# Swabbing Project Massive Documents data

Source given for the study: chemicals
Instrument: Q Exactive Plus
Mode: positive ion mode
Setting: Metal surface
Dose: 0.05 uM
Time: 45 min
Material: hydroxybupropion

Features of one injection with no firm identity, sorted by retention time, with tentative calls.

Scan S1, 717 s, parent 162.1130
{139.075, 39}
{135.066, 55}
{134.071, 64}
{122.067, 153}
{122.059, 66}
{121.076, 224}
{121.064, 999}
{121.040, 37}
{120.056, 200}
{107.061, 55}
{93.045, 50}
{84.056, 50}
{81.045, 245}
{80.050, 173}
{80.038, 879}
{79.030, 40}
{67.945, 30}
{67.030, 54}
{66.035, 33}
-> Composition C7H16NO3+; not identified further. This scan alone may not settle the call. Much of the strong signal is not assigned to this ion.

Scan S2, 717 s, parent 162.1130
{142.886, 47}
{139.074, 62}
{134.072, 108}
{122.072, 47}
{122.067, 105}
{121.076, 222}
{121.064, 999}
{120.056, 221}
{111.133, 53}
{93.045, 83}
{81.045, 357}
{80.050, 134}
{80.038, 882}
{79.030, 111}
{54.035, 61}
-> Composition C7H16NO3+; not identified further. This scan alone may not settle the call. Much of the strong signal is not assigned to this ion.

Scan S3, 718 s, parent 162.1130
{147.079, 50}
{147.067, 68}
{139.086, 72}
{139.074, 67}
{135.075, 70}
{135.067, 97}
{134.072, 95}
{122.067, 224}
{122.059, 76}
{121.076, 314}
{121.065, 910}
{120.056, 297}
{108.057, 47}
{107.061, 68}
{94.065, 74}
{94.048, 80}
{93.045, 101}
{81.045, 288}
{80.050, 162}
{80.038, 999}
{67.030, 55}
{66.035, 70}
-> Composition C7H16NO3+; not identified further. This scan alone may not settle the call. Much of the strong signal is not assigned to this ion.

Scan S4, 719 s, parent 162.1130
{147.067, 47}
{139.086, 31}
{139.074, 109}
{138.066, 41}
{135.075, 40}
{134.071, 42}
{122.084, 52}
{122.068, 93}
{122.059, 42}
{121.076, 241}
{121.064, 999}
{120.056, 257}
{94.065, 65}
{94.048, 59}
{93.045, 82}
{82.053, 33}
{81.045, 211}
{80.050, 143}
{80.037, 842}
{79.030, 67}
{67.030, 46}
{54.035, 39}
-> Composition C7H16NO3+; not identified further. This scan alone may not settle the call. Much of the strong signal is not assigned to this ion.

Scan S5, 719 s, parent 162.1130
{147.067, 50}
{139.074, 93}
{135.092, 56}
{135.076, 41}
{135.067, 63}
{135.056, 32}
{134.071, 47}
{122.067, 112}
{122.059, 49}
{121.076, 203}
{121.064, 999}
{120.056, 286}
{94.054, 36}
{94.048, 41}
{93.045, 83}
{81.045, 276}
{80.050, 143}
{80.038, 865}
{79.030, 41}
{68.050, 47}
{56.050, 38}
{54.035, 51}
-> Composition C7H16NO3+; not identified further. This scan alone may not settle the call. Much of the strong signal is not assigned to this ion.

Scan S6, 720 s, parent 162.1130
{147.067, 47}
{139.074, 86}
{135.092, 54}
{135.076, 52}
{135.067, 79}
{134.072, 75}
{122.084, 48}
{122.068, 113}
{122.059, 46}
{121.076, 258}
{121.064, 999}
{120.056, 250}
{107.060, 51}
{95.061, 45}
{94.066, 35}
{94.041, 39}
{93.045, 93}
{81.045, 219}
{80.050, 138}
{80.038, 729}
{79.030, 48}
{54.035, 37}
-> Composition C7H16NO3+; not identified further. This scan alone may not settle the call. Much of the strong signal is not assigned to this ion.

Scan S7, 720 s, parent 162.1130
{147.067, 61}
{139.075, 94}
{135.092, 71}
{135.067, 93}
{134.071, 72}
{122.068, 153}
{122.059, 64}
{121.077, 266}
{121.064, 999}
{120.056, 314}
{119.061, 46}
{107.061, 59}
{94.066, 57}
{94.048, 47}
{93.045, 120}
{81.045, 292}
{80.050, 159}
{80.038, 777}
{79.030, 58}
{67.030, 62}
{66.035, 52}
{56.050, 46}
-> Composition C7H16NO3+; not identified further. This scan alone may not settle the call. Much of the strong signal is not assigned to this ion.

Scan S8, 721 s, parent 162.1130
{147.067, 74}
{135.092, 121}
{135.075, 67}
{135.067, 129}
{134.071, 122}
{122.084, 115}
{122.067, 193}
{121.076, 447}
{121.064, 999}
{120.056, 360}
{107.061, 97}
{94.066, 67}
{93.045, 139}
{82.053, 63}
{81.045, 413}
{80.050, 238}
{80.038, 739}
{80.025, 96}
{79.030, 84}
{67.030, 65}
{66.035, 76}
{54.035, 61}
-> Composition C7H16NO3+; not identified further. This scan alone may not settle the call. Much of the strong signal is not assigned to this ion.

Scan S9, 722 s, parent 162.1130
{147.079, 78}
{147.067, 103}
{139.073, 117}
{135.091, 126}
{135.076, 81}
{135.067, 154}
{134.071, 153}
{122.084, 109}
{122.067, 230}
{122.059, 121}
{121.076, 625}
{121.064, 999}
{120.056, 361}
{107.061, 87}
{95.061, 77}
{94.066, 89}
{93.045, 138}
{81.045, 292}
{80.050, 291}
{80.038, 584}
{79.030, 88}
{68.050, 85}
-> Composition C7H16NO3+; not identified further. This scan alone may not settle the call. Much of the strong signal is not assigned to this ion.

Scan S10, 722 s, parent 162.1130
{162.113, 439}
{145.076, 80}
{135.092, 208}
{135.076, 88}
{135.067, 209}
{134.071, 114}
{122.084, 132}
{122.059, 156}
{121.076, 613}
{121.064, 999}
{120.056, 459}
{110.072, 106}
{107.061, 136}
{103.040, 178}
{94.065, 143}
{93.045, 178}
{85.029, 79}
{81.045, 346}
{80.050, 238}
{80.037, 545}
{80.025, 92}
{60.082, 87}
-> Composition C7H16NO3+; not identified further. This scan alone may not settle the call. Much of the strong signal is not assigned to this ion.

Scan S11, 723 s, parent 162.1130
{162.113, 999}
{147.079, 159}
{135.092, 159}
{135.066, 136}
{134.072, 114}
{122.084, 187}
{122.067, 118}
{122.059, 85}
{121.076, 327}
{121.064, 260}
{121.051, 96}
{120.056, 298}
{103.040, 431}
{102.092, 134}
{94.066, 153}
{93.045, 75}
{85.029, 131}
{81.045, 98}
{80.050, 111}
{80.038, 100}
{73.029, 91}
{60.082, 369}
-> Composition C7H16NO3+; not identified further.

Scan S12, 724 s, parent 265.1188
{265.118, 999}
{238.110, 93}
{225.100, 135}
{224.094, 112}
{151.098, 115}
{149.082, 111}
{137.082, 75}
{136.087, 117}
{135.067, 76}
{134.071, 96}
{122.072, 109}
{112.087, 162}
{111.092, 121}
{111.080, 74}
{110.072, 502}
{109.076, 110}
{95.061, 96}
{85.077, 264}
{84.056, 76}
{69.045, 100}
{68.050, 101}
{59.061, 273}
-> Best ion formula, uncertain: C13H17N2O4+. This scan alone may not settle the call.
Fragment ions: 59.061 C2H7N2+ | 68.050 C4H6N+ loss of C9H11NO4 | 69.045 C3H5N2+ loss of C10H12O4 | 85.077 C4H9N2+ loss of C9H8O4 | 95.061 C5H7N2+ loss of C8H10O4 | 109.076 C6H9N2+ loss of C7H8O4 | 111.080 C7H11O+ loss of C6H6N2O3 | 111.092 C6H11N2+ loss of C7H6O4 | 122.072 C8H10O+• | 136.087 C9H12O+• | 224.094 C11H14NO4+ loss of C2H3N | 225.100 C11H15NO4+• | 265.118 precursor

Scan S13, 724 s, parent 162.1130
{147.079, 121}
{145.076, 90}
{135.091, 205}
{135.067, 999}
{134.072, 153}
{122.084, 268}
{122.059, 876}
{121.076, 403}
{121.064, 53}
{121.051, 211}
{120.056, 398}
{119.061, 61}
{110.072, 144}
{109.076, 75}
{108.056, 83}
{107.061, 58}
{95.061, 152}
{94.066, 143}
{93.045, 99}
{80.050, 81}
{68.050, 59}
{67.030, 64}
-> Composition C7H16NO3+; not identified further. This scan alone may not settle the call.

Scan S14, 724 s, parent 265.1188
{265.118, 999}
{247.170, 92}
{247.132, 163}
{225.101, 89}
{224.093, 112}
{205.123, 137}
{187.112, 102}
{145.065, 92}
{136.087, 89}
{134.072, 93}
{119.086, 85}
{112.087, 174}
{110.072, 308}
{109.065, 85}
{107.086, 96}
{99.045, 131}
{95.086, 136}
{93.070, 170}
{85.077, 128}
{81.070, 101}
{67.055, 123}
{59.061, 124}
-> Best ion formula, uncertain: C13H17N2O4+. This scan alone may not settle the call.
Fragment ions: 59.061 C2H7N2+ | 67.055 C5H7+ loss of C8H10N2O4 | 81.070 C6H9+ loss of C7H8N2O4 | 85.077 C4H9N2+ loss of C9H8O4 | 93.070 C7H9+ loss of C6H8N2O4 | 95.086 C7H11+ loss of C6H6N2O4 | 99.045 C5H7O2+ loss of C8H10N2O2 | 107.086 C8H11+ loss of C5H6N2O4 | 109.065 C7H9O+ loss of C6H8N2O3 | 119.086 C9H11+ loss of C4H6N2O4 | 134.072 C9H10O+• | 145.065 C10H9O+ loss of C3H8N2O3 | 224.093 C11H14NO4+ loss of C2H3N | 225.101 C11H15NO4+• | 265.118 precursor

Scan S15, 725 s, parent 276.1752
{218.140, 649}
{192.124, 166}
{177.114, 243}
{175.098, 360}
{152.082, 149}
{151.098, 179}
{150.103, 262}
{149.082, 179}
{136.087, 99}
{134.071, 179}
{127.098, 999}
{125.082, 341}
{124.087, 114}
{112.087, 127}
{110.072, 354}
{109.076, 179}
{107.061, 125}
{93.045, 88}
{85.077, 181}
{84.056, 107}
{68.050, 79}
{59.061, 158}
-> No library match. No formula scored well. Fragments with one fitting formula: 85.077 C4H9N2+, 68.050 C4H6N+, 59.061 C2H7N2+.

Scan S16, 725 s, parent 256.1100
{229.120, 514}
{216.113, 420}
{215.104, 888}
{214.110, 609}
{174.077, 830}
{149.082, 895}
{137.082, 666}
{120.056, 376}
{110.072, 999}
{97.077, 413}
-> Likely inorganic or metal-containing ion. This scan alone may not settle the call.

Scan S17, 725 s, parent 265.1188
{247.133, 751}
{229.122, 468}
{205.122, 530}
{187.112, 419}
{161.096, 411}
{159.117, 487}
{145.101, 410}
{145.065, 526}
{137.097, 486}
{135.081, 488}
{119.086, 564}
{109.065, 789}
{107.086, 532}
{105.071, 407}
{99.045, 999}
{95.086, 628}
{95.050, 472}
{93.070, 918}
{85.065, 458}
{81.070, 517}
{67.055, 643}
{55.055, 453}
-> Best ion formula, uncertain: C13H17N2O4+. This scan alone may not settle the call.
Fragment ions: 55.055 C4H7+ | 67.055 C5H7+ loss of C8H10N2O4 | 81.070 C6H9+ loss of C7H8N2O4 | 85.065 C5H9O+ loss of C8H8N2O3 | 93.070 C7H9+ loss of C6H8N2O4 | 95.050 C6H7O+ loss of C7H10N2O3 | 95.086 C7H11+ loss of C6H6N2O4 | 99.045 C5H7O2+ loss of C8H10N2O2 | 105.071 C8H9+ loss of C5H8N2O4 | 107.086 C8H11+ loss of C5H6N2O4 | 109.065 C7H9O+ loss of C6H8N2O3 | 119.086 C9H11+ loss of C4H6N2O4 | 135.081 C9H11O+ loss of C4H6N2O3 | 137.097 C9H13O+ loss of C4H4N2O3 | 145.065 C10H9O+ loss of C3H8N2O3 | 145.101 C11H13+ loss of C2H4N2O4 | 159.117 C12H15+ loss of CH2N2O4 | 161.096 C11H13O+ loss of C2H4N2O3

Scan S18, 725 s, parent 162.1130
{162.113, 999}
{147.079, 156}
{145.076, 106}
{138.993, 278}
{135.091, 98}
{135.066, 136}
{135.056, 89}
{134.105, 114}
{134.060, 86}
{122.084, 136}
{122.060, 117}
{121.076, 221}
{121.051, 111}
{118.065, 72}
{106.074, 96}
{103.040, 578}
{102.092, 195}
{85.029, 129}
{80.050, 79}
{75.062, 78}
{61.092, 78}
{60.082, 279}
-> Composition C7H16NO3+; not identified further.

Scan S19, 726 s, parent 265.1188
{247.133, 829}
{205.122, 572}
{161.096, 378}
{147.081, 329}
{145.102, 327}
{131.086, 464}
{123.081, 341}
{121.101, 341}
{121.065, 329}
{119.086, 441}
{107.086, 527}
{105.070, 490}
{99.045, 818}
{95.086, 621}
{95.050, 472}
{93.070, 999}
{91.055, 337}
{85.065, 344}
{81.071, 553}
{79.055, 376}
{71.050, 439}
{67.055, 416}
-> Best ion formula, uncertain: C13H17N2O4+. This scan alone may not settle the call.
Fragment ions: 67.055 C5H7+ loss of C8H10N2O4 | 71.050 C4H7O+ loss of C9H10N2O3 | 79.055 C6H7+ loss of C7H10N2O4 | 81.071 C6H9+ loss of C7H8N2O4 | 85.065 C5H9O+ loss of C8H8N2O3 | 91.055 C7H7+ loss of C6H10N2O4 | 93.070 C7H9+ loss of C6H8N2O4 | 95.050 C6H7O+ loss of C7H10N2O3 | 95.086 C7H11+ loss of C6H6N2O4 | 99.045 C5H7O2+ loss of C8H10N2O2 | 105.070 C8H9+ loss of C5H8N2O4 | 107.086 C8H11+ loss of C5H6N2O4 | 119.086 C9H11+ loss of C4H6N2O4 | 121.065 C8H9O+ loss of C5H8N2O3 | 123.081 C8H11O+ loss of C5H6N2O3 | 131.086 C10H11+ loss of C3H6N2O4 | 145.102 C11H13+ loss of C2H4N2O4 | 147.081 C10H11O+ loss of C3H6N2O3 | 161.096 C11H13O+ loss of C2H4N2O3

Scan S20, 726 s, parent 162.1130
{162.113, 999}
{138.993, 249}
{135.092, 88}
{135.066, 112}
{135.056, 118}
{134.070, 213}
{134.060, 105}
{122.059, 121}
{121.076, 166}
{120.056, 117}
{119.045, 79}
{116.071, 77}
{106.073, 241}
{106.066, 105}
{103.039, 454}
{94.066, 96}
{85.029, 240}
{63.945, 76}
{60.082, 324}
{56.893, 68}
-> Composition C7H16NO3+; not identified further.

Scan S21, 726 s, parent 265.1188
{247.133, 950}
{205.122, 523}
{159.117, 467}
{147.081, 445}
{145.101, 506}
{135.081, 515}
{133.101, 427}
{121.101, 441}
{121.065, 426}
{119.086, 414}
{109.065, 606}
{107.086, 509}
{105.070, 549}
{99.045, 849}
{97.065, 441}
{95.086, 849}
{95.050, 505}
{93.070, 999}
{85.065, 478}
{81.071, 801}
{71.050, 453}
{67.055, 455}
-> Best ion formula, uncertain: C13H17N2O4+. This scan alone may not settle the call.
Fragment ions: 67.055 C5H7+ loss of C8H10N2O4 | 71.050 C4H7O+ loss of C9H10N2O3 | 81.071 C6H9+ loss of C7H8N2O4 | 85.065 C5H9O+ loss of C8H8N2O3 | 93.070 C7H9+ loss of C6H8N2O4 | 95.050 C6H7O+ loss of C7H10N2O3 | 95.086 C7H11+ loss of C6H6N2O4 | 97.065 C6H9O+ loss of C7H8N2O3 | 99.045 C5H7O2+ loss of C8H10N2O2 | 105.070 C8H9+ loss of C5H8N2O4 | 107.086 C8H11+ loss of C5H6N2O4 | 109.065 C7H9O+ loss of C6H8N2O3 | 119.086 C9H11+ loss of C4H6N2O4 | 121.065 C8H9O+ loss of C5H8N2O3 | 133.101 C10H13+ loss of C3H4N2O4 | 135.081 C9H11O+ loss of C4H6N2O3 | 145.101 C11H13+ loss of C2H4N2O4 | 147.081 C10H11O+ loss of C3H6N2O3 | 159.117 C12H15+ loss of CH2N2O4

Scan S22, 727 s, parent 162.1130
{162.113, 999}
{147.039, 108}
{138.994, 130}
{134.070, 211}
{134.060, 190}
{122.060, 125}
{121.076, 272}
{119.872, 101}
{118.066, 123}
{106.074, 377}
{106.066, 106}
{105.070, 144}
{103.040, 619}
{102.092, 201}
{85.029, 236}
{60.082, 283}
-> Composition C7H16NO3+; not identified further.
